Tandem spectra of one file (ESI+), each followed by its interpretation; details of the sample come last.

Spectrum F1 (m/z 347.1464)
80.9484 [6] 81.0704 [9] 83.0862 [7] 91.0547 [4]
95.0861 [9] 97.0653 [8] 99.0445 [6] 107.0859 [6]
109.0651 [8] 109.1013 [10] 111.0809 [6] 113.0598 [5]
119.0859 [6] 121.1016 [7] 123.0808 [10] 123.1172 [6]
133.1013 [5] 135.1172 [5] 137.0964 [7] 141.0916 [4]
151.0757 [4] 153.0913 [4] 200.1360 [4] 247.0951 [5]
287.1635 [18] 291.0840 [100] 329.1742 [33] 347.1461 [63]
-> C17H24NaO6+; most likely C17H24O6 as [M+Na]+. No structure assigned. (p = 0.83). Eluted at 9.6 min.
Assigned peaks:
- 347.1461: precursor
- 291.0840: C13H16NaO6+
- 247.0951: C12H16NaO4+
- 153.0913: C9H13O2+
- 141.0916: C8H13O2+
- 135.1172: C10H15+
- 133.1013: C10H13+
- 123.1172: C9H15+
- 119.0859: C9H11+
- 113.0598: C6H9O2+
- 111.0809: C7H11O+
- 109.1013: C8H13+
- 109.0651: C7H9O+
- 107.0859: C8H11+
- 99.0445: C5H7O2+
- 97.0653: C6H9O+
- 95.0861: C7H11+
- 91.0547: C7H7+
- 83.0862: C6H11+
- 81.0704: C6H9+

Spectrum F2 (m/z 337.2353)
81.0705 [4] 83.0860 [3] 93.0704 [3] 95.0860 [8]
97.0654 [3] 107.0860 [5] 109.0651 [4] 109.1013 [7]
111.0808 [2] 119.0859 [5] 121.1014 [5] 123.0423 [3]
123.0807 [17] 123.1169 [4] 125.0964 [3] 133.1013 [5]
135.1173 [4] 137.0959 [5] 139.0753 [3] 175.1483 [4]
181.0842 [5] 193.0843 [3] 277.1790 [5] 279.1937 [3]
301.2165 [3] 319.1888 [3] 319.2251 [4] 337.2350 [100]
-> Precursor loses H2O to 319.2251, 2 H2O to 301.2165. Ranked ion formulas (unconfirmed): C20H33O4+ (score 0.79, explains 82%); C18H34NaO4+ (score 0.11, explains 96%). Assuming C20H33O4+: assigned ions: 301.2165 C20H29O2+, 277.1790 C17H25O3+, 175.1483 C13H19+, 139.0753 C8H11O2+, 135.1173 C10H15+, 133.1013 C10H13+, 125.0964 C8H13O+, 123.1169 C9H15+, 119.0859 C9H11+, 111.0808 C7H11O+, 109.1013 C8H13+, 109.0651 C7H9O+, 107.0860 C8H11+, 97.0654 C6H9O+, 95.0860 C7H11+, 93.0704 C7H9+, 83.0860 C6H11+, 81.0705 C6H9+. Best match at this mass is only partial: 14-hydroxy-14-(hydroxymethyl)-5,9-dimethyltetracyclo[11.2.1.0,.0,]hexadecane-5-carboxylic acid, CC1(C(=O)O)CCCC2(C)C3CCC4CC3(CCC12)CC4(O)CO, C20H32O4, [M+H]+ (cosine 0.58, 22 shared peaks). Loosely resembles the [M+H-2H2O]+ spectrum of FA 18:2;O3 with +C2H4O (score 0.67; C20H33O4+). Eluted at 9.7 min.

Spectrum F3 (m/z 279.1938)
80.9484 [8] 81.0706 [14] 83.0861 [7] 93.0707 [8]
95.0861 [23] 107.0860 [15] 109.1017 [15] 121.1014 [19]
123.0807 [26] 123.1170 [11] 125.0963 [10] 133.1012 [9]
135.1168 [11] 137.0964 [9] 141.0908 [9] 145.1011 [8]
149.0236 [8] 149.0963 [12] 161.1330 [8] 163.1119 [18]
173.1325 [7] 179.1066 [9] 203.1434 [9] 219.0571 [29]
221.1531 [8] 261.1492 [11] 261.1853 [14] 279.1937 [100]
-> Precursor loses H2O to 261.1853. By mass alone: 173.1325 C13H17+, 145.1011 C11H13+, 135.1168 C10H15+, 133.1012 C10H13+, 123.1170 C9H15+, 109.1017 C8H13+, 95.0861 C7H11+, 83.0861 C6H11+, 81.0706 C6H9+. Eluted at 9.7 min.

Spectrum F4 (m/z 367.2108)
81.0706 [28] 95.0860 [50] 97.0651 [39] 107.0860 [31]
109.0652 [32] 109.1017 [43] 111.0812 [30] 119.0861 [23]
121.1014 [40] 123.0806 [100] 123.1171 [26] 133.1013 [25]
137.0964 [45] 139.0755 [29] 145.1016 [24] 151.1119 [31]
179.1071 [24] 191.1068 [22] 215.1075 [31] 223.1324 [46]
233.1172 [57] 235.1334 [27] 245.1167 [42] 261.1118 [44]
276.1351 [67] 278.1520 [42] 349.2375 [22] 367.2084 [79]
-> Ranked ion formulas (unconfirmed): C20H31O6+ (score 0.54, explains 86%). Assuming C20H31O6+: peaks explained: 235.1334 C14H19O3+, 233.1172 C14H17O3+, 223.1324 C13H19O3+, 191.1068 C12H15O2+, 179.1071 C11H15O2+, 151.1119 C10H15O+, 145.1016 C11H13+, 139.0755 C8H11O2+, 133.1013 C10H13+, 123.1171 C9H15+, 119.0861 C9H11+, 111.0812 C7H11O+, 109.1017 C8H13+, 109.0652 C7H9O+, 107.0860 C8H11+, 97.0651 C6H9O+, 95.0860 C7H11+, 81.0706 C6H9+. Eluted at 9.7 min.

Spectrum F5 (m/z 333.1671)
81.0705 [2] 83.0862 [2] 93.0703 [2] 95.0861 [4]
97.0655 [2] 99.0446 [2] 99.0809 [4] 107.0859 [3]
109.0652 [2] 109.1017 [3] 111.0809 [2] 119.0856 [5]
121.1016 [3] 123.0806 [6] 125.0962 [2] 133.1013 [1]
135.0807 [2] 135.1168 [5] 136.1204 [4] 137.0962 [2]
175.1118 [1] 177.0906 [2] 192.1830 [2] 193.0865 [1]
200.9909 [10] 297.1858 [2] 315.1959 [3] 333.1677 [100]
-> C17H26NaO5+; most likely C17H26O5 as [M+Na]+. No structure assigned. (p = 0.81). Eluted at 9.7 min.
Assigned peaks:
- 333.1677: precursor
- 193.0865: C11H13O3+
- 177.0906: C11H13O2+
- 175.1118: C12H15O+
- 135.1168: C10H15+
- 135.0807: C9H11O+
- 133.1013: C10H13+
- 125.0962: C8H13O+
- 119.0856: C9H11+
- 111.0809: C7H11O+
- 109.1017: C8H13+
- 109.0652: C7H9O+
- 107.0859: C8H11+
- 99.0809: C6H11O+
- 99.0446: C5H7O2+
- 97.0655: C6H9O+
- 95.0861: C7H11+
- 93.0703: C7H9+
- 83.0862: C6H11+
- 81.0705: C6H9+

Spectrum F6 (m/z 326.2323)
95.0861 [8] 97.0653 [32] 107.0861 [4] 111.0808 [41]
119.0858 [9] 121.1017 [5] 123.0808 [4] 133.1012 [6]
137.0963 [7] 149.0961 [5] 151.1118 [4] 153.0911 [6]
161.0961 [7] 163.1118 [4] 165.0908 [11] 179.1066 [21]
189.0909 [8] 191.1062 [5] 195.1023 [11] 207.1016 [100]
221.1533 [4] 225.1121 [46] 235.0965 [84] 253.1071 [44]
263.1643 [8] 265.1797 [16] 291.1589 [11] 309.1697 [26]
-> Ion formula probably C18H32NO4+. Some main peaks are unassigned, so the spectrum may be mixed. Eluted at 9.7 min.

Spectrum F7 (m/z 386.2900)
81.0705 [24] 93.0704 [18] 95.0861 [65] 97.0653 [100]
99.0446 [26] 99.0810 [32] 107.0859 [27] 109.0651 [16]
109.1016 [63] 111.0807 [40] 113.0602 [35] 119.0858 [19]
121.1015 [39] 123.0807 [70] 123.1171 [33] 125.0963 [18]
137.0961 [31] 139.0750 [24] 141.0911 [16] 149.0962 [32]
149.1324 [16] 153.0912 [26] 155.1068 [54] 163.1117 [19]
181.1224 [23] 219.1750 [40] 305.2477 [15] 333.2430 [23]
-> C21H40NO5+; most likely C21H36O5 as [M+NH4]+. No structure assigned. (p = 0.71). Eluted at 9.7 min.
Structure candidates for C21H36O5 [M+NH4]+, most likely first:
- CCC1OC(=O)C(C)C(O)C(C)C(O)C(C)CC(C)C(=O)C(C)=CC1C, p=15%
- other, p=85%
Assigned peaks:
- 333.2430: C21H33O3+
- 305.2477: C20H33O2+
- 181.1224: C11H17O2+
- 163.1117: C11H15O+
- 155.1068: C9H15O2+
- 153.0912: C9H13O2+
- 149.1324: C11H17+
- 149.0962: C10H13O+
- 141.0911: C8H13O2+
- 139.0750: C8H11O2+
- 125.0963: C8H13O+
- 123.1171: C9H15+
- 119.0858: C9H11+
- 113.0602: C6H9O2+
- 111.0807: C7H11O+
- 109.1016: C8H13+
- 109.0651: C7H9O+
- 107.0859: C8H11+
- 99.0810: C6H11O+
- 99.0446: C5H7O2+
- 97.0653: C6H9O+
- 95.0861: C7H11+
- 93.0704: C7H9+
- 81.0705: C6H9+

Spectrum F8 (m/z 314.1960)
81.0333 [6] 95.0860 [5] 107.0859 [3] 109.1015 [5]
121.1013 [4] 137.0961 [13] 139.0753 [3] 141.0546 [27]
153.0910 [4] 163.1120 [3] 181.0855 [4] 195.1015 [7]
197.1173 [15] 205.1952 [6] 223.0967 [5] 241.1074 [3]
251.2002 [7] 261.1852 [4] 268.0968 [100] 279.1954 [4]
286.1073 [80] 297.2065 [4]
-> C16H28NO5+; most likely C16H24O5 as [M+NH4]+. No structure assigned. Some main peaks are unassigned, so the spectrum may be mixed. Eluted at 9.7 min.

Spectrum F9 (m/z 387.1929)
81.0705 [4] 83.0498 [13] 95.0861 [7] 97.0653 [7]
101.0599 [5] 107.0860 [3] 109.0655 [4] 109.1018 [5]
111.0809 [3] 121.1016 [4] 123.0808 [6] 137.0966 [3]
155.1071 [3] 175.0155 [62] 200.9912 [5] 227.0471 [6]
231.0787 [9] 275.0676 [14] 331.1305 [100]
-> Ion formula probably C21H27N2O5+. (p = 0.75). Eluted at 9.7 min.
Assigned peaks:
- 331.1305: C17H19N2O5+
- 275.0676: C13H11N2O5+
- 227.0471: C12H7N2O3+
- 109.1018: C8H13+
- 101.0599: C5H9O2+
- 97.0653: C6H9O+
- 95.0861: C7H11+
- 83.0498: C5H7O+

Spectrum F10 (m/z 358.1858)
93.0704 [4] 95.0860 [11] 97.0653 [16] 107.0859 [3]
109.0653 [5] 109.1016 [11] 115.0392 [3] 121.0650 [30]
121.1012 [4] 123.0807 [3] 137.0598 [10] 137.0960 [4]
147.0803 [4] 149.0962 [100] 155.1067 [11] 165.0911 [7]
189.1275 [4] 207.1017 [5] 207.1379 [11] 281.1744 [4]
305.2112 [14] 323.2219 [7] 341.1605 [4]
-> Ion formula probably C17H28NO7+. (p = 0.52). Eluted at 9.7 min.
Assigned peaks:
- 207.1379: C13H19O2+
- 207.1017: C12H15O3+
- 165.0911: C10H13O2+
- 155.1067: C9H15O2+
- 149.0962: C10H13O+
- 137.0598: C8H9O2+
- 121.0650: C8H9O+
- 109.1016: C8H13+
- 109.0653: C7H9O+
- 97.0653: C6H9O+
- 95.0860: C7H11+

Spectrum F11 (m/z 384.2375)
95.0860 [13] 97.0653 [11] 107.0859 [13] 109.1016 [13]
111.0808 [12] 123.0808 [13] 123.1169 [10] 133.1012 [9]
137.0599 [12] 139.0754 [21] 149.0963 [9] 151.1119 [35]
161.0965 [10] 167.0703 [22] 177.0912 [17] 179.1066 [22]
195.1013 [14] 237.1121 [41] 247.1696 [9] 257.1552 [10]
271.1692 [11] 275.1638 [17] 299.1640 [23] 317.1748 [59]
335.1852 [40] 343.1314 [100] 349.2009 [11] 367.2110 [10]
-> C20H34NO6+; most likely C20H30O6 as [M+NH4]+. No structure assigned. (p = 0.97). Eluted at 9.8 min.
Assigned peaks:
- 367.2110: C20H31O6+
- 349.2009: C20H29O5+
- 335.1852: C19H27O5+
- 317.1748: C19H25O4+
- 299.1640: C19H23O3+
- 275.1638: C17H23O3+
- 271.1692: C18H23O2+
- 257.1552: C17H21O2+
- 247.1696: C16H23O2+
- 237.1121: C13H17O4+
- 195.1013: C11H15O3+
- 179.1066: C11H15O2+
- 177.0912: C11H13O2+
- 167.0703: C9H11O3+
- 161.0965: C11H13O+
- 151.1119: C10H15O+
- 149.0963: C10H13O+
- 139.0754: C8H11O2+
- 137.0599: C8H9O2+
- 133.1012: C10H13+
- 123.1169: C9H15+
- 111.0808: C7H11O+
- 109.1016: C8H13+
- 107.0859: C8H11+
- 97.0653: C6H9O+
- 95.0860: C7H11+

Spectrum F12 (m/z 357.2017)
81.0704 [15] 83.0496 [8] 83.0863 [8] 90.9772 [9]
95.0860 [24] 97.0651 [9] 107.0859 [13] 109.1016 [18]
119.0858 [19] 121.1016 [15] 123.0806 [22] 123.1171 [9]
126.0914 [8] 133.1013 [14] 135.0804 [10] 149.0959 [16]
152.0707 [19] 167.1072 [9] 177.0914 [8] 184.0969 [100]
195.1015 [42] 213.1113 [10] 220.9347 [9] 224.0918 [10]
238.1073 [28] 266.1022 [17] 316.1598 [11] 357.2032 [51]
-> Ion formula probably C17H29N2O6+. (p = 0.56). Eluted at 9.8 min.
Assigned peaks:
- 357.2032: precursor
- 238.1073: C12H16NO4+
- 224.0918: C11H14NO4+
- 195.1015: C11H15O3+
- 184.0969: C9H14NO3+
- 177.0914: C11H13O2+
- 167.1072: C10H15O2+
- 152.0707: C8H10NO2+
- 149.0959: C10H13O+
- 135.0804: C9H11O+
- 133.1013: C10H13+
- 126.0914: C7H12NO+
- 123.1171: C9H15+
- 119.0858: C9H11+
- 109.1016: C8H13+
- 107.0859: C8H11+
- 97.0651: C6H9O+
- 95.0860: C7H11+
- 83.0863: C6H11+
- 83.0496: C5H7O+
- 81.0704: C6H9+

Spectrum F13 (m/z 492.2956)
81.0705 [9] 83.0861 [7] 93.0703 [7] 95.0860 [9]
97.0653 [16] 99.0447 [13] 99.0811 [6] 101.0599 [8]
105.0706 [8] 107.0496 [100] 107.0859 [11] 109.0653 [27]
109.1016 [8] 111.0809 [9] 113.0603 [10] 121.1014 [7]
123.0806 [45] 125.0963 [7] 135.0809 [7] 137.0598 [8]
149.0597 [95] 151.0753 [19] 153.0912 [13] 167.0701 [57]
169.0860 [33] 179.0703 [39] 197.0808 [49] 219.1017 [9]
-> Ion formula probably C27H42NO7+. (p = 0.66). Eluted at 9.8 min.
Assigned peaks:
- 219.1017: C13H15O3+
- 197.0808: C10H13O4+
- 179.0703: C10H11O3+
- 169.0860: C9H13O3+
- 167.0701: C9H11O3+
- 153.0912: C9H13O2+
- 151.0753: C9H11O2+
- 149.0597: C9H9O2+
- 137.0598: C8H9O2+
- 135.0809: C9H11O+
- 125.0963: C8H13O+
- 113.0603: C6H9O2+
- 111.0809: C7H11O+
- 109.1016: C8H13+
- 109.0653: C7H9O+
- 107.0859: C8H11+
- 107.0496: C7H7O+
- 105.0706: C8H9+
- 101.0599: C5H9O2+
- 99.0811: C6H11O+
- 99.0447: C5H7O2+
- 97.0653: C6H9O+
- 95.0860: C7H11+
- 93.0703: C7H9+
- 83.0861: C6H11+
- 81.0705: C6H9+

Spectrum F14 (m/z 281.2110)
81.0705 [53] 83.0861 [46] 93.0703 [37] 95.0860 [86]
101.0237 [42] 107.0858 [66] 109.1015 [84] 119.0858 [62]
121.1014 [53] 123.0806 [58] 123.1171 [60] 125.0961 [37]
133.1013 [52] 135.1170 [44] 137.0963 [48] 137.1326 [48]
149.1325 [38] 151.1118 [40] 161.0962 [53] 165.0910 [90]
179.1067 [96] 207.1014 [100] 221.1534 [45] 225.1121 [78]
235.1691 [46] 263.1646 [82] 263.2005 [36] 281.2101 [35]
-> Composition C17H29O3+; not identified further. (p = 1.00). Eluted at 9.8 min.
Assigned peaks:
- 281.2101: precursor
- 263.2005: C17H27O2+
- 235.1691: C15H23O2+
- 221.1534: C14H21O2+
- 179.1067: C11H15O2+
- 165.0910: C10H13O2+
- 151.1118: C10H15O+
- 149.1325: C11H17+
- 137.1326: C10H17+
- 135.1170: C10H15+
- 133.1013: C10H13+
- 125.0961: C8H13O+
- 123.1171: C9H15+
- 119.0858: C9H11+
- 109.1015: C8H13+
- 107.0858: C8H11+
- 101.0237: C4H5O3+
- 95.0860: C7H11+
- 93.0703: C7H9+
- 83.0861: C6H11+
- 81.0705: C6H9+

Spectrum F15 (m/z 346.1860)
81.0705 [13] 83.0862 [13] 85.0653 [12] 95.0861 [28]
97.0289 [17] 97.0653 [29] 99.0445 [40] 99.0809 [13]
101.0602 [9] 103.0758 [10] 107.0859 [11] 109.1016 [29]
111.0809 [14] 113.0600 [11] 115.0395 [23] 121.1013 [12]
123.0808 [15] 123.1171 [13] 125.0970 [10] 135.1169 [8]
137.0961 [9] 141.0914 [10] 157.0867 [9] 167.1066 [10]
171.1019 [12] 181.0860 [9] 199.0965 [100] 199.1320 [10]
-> Ion formula probably C16H28NO7+. (p = 0.54). Eluted at 9.8 min.
Assigned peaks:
- 199.0965: C10H15O4+
- 181.0860: C10H13O3+
- 171.1019: C9H15O3+
- 167.1066: C10H15O2+
- 157.0867: C8H13O3+
- 141.0914: C8H13O2+
- 135.1169: C10H15+
- 125.0970: C8H13O+
- 123.1171: C9H15+
- 115.0395: C5H7O3+
- 113.0600: C6H9O2+
- 111.0809: C7H11O+
- 109.1016: C8H13+
- 107.0859: C8H11+
- 103.0758: C5H11O2+
- 101.0602: C5H9O2+
- 99.0809: C6H11O+
- 99.0445: C5H7O2+
- 97.0653: C6H9O+
- 97.0289: C5H5O2+
- 95.0861: C7H11+
- 85.0653: C5H9O+
- 83.0862: C6H11+
- 81.0705: C6H9+

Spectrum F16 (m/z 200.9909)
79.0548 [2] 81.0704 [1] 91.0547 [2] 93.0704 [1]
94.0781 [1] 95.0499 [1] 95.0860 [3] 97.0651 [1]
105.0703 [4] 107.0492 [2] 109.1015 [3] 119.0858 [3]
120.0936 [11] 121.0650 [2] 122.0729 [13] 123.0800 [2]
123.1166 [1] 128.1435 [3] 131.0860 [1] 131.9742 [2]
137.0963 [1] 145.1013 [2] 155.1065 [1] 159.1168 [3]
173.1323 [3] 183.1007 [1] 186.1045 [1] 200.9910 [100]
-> C8H10BrO+; most likely C8H9BrO as [M+H]+. No structure assigned. Eluted at 9.8 min.

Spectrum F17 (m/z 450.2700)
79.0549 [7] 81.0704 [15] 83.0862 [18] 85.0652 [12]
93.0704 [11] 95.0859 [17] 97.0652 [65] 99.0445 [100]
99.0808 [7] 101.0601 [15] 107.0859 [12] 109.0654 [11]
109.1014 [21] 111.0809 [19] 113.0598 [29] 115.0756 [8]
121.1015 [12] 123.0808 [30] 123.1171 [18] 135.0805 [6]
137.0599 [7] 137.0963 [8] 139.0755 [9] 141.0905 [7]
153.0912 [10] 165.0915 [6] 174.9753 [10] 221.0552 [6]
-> C21H40NO9+; most likely C21H36O9 as [M+NH4]+. No structure assigned. A better scan would help confirm this. (p = 0.89). Eluted at 9.9 min.
Assigned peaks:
- 174.9753: C4HNO7+•
- 165.0915: C10H13O2+
- 153.0912: C9H13O2+
- 141.0905: C8H13O2+
- 139.0755: C8H11O2+
- 137.0599: C8H9O2+
- 135.0805: C9H11O+
- 123.1171: C9H15+
- 115.0756: C6H11O2+
- 113.0598: C6H9O2+
- 111.0809: C7H11O+
- 109.1014: C8H13+
- 109.0654: C7H9O+
- 107.0859: C8H11+
- 101.0601: C5H9O2+
- 99.0808: C6H11O+
- 99.0445: C5H7O2+
- 97.0652: C6H9O+
- 95.0859: C7H11+
- 93.0704: C7H9+
- 85.0652: C5H9O+
- 83.0862: C6H11+
- 81.0704: C6H9+
- 79.0549: C6H7+

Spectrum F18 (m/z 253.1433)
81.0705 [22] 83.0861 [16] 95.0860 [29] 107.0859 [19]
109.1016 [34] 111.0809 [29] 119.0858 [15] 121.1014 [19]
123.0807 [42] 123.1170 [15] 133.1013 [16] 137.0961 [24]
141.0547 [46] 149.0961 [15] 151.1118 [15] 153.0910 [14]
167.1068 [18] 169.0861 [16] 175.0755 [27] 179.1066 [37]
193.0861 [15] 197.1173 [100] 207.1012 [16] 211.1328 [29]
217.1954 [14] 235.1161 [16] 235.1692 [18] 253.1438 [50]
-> C14H21O4+; most likely C14H20O4 as [M+H]+. No structure assigned. (p = 0.83). Eluted at 9.9 min.
Assigned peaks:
- 253.1438: precursor
- 211.1328: C12H19O3+
- 207.1012: C12H15O3+
- 197.1173: C11H17O3+
- 193.0861: C11H13O3+
- 179.1066: C11H15O2+
- 175.0755: C11H11O2+
- 169.0861: C9H13O3+
- 167.1068: C10H15O2+
- 153.0910: C9H13O2+
- 151.1118: C10H15O+
- 149.0961: C10H13O+
- 141.0547: C7H9O3+
- 133.1013: C10H13+
- 123.1170: C9H15+
- 119.0858: C9H11+
- 111.0809: C7H11O+
- 109.1016: C8H13+
- 107.0859: C8H11+
- 95.0860: C7H11+
- 83.0861: C6H11+
- 81.0705: C6H9+

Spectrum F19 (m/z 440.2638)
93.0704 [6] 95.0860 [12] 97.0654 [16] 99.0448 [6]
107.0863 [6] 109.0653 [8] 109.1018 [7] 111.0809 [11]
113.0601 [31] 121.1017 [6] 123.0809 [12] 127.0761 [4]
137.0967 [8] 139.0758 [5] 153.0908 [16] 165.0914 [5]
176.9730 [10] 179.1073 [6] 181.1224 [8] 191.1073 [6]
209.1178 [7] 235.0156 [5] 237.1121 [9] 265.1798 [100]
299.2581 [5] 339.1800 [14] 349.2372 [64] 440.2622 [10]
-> Ion formula probably C23H38NO7+. (p = 0.82). Eluted at 9.9 min.
Assigned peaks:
- 440.2622: precursor
- 349.2372: C21H33O4+
- 339.1800: C18H27O6+
- 299.2581: C18H35O3+
- 265.1798: C16H25O3+
- 237.1121: C13H17O4+
- 209.1178: C12H17O3+
- 191.1073: C12H15O2+
- 181.1224: C11H17O2+
- 179.1073: C11H15O2+
- 165.0914: C10H13O2+
- 153.0908: C9H13O2+
- 139.0758: C8H11O2+
- 127.0761: C7H11O2+
- 113.0601: C6H9O2+
- 111.0809: C7H11O+
- 109.1018: C8H13+
- 109.0653: C7H9O+
- 107.0863: C8H11+
- 99.0448: C5H7O2+
- 97.0654: C6H9O+
- 95.0860: C7H11+
- 93.0704: C7H9+

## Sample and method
Acquired on: Q Exactive
Run type: blank
Method: IODA acquisition, positive mode
Dataset: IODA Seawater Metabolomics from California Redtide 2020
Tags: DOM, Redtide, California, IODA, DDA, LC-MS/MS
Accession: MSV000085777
